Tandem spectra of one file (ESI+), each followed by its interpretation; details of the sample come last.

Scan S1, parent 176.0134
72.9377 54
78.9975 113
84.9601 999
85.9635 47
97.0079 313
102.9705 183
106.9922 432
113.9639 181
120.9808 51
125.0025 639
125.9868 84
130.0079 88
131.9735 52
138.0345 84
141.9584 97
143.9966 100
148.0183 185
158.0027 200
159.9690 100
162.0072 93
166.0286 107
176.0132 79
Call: Probably not a sample metabolite as such: calcium adduct ion, CaC6H6N3O+. Confidence 0.90. It comes off at 748 s.

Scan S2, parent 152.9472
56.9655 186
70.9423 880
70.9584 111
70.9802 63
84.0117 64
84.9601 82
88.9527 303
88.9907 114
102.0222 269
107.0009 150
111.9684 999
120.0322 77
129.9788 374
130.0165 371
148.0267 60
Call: Reads as inorganic or metal-containing ion. This scan alone may not settle the call. Confidence 0.78. It comes off at 750 s.

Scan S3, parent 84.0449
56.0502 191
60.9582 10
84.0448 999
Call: C4H6NO+; most likely C4H5NO as [M+H]+. No structure assigned. Confidence 0.80. It comes off at 749 s.
Assigned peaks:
- 84.0448 C4H6NO+ precursor
- 56.0502 C3H6N+

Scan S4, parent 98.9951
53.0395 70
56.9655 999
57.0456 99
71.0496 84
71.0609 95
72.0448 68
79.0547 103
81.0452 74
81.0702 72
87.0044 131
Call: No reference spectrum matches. No confident formula. It comes off at 748 s.

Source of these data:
Mass spectrometer: Q Exactive Plus
Study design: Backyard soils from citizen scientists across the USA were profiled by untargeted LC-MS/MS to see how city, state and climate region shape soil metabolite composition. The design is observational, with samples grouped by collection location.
Material: backyard soil
Method: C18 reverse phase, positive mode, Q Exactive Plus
Setting: city: Ladera Ranch
State: CA
Extract: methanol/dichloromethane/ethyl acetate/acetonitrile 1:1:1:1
Data set: Universtiy of Oklahoma USA soils 2019
